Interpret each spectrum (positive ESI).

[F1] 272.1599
227.102	100	C10H15N2O4+ loss of C2H7N
116.071	66	C5H10NO2+
121.065	20	C8H9O+
84.044	18	C4H6NO+
130.086	8	C6H12NO2+
192.911	8
209.092	7	C10H13N2O3+ loss of C2H9NO
181.098	6	C9H13N2O2+ loss of C3H9NO2
248.991	6
186.992	4
173.092	4
169.132	4
ID: Best ion formula, uncertain: C12H22N3O4+. This scan alone may not settle the call. tR 0.6 min.

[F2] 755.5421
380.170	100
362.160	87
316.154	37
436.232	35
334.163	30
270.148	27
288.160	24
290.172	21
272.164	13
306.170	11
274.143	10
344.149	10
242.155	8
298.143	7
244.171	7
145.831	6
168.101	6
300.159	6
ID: Formula candidates: C41H75N2O10+ (91% of fragment height). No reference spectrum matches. tR 5.8 min.

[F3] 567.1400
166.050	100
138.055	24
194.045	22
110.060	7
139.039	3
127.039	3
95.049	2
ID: Fragments with one fitting formula: 138.055 C7H8NO2+. Formula candidates: C31H23N2O9+ (87% of fragment height). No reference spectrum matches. tR 2.8 min.

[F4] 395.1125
200.045	100	C10H9NaO3+•
231.063	35	C11H12NaO4+
201.053	22	C10H10NaO3+
185.021	10	C9H6NaO3+
395.110	8	C20H20NaO7+ (precursor)
176.045	7
368.219	7
81.070	6	C6H9+
352.994	6
122.017	5
ID: Best ion formula, uncertain: C20H20NaO7+. tR 4.3 min.

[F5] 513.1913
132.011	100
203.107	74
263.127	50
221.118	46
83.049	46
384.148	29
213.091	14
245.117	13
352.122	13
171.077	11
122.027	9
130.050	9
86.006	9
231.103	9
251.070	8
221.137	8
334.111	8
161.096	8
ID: Neutral losses: C5H7NO3 to 384.148. Fragments with one fitting formula: 130.050 C5H8NO3+, 83.049 C5H7O+. No confident formula. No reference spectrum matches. tR 3.2 min.

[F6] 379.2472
379.247	100	C22H35O5+ (precursor)
207.065	12	C11H11O4+
89.060	11
249.076	4
133.086	4
220.103	2
359.267	2
121.101	2	C9H13+
85.101	2	C6H13+
143.917	2
210.818	2
220.880	2
95.024	2
97.100	2
135.113	2
ID: Best ion formula, uncertain: C22H35O5+. tR 5.2 min.

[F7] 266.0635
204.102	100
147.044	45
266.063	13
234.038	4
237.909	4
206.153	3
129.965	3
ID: Best ion formula, uncertain: C10H13NNaO6+. Another ion of the same compound would help confirm this. Much of the strong signal is not assigned to this ion. tR 1.4 min.

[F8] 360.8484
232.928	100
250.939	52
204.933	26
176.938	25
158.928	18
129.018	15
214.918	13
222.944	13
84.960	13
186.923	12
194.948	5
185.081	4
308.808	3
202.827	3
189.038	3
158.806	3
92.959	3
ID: Reads as inorganic or metal-containing ion. tR 7.8 min.

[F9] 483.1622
258.076	100	C14H12NO4+
290.102	62	C15H16NO5+
166.050	45	C8H8NO3+
230.083	41	C16H10N2+•
196.060	37	C9H10NO4+
138.055	34	C7H8NO2+
238.071	28	C11H12NO5+
203.071	26	C12H11O3+
359.088	21
363.118	19	C17H19N2O7+
276.087	19	C14H14NO5+
175.075	18	C11H11O2+
327.063	16
271.072	12	C14H11N2O4+
387.082	11	C18H15N2O8+ loss of C3H12O3
224.056	11	C10H10NO5+
331.093	10	C16H15N2O6+
405.093	10	C18H17N2O9+ loss of C3H10O2
ID: Best ion formula, uncertain: C21H27N2O11+. tR 2.5 min.

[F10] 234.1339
104.071	100	C4H10NO2+
202.108	14	C9H16NO4+ loss of CH4O
177.056	12
234.132	8	C10H20NO5+ (precursor)
210.951	7
184.097	6	C9H14NO3+ loss of CH6O2
216.123	5	C10H18NO4+ loss of H2O
124.075	5	C7H10NO+
103.075	4	C5H11O2+
103.874	4
130.049	4
108.979	3
166.050	3
ID: [M+H]+ of C10H19NO5; best candidate, uncertain: Methyl pantothenate, COC(=O)CCNC(=O)C(O)C(C)(C)CO. Class: Carboxylic acids and derivatives. tR 1.6 min.
Chance of each structure for C10H19NO5 [M+H]+: 60% Methyl pantothenate, COC(=O)CCNC(=O)C(O)C(C)(C)CO; 40% something else

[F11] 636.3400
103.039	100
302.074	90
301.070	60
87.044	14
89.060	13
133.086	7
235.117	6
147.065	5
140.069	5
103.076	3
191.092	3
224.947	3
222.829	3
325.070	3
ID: Fragments with one fitting formula: 103.039 C4H7O3+, 89.060 C4H9O2+, 87.044 C4H7O2+. Formula candidates: C33H50NO11+ (89% of fragment height). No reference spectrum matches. tR 2.6 min.

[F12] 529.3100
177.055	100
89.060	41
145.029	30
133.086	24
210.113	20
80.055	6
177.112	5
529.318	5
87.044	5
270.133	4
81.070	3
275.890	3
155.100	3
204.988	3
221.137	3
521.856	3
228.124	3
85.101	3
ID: Fragments with one fitting formula: 133.086 C6H13O3+, 89.060 C4H9O2+, 87.044 C4H7O2+. Often a marker: 133.086 (polyethylene glycol unit), 89.060 (polyethylene glycol unit); isomers are possible. No confident formula. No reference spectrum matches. tR 5.3 min.

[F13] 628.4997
89.060	100	C4H9O2+
133.086	65	C6H13O3+
177.113	24	C8H17O4+
415.253	17	C18H39O10+
87.044	5	C4H7O2+
482.999	3
153.030	3
105.019	3
ID: Tentatively CCCCCCCCCCCCCCOCCOCCOCCOCCOCCOCCOCCOCCOCCO or a related isomer (C32H66O10, [M+NH4]+). Class: Organooxygen compounds. tR 5.7 min.
Chance of each structure for C32H66O10 [M+NH4]+: 66% CCCCCCCCCCCCCCOCCOCCOCCOCCOCCOCCOCCOCCOCCO; 34% something else

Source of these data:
Sample origin: Zea mays, Bacillus subtilis
Instrument: Q-Exactive
Preparation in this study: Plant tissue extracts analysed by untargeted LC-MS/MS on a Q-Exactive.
Time: time point T4
Material: root
Study: Corn Time Laps II
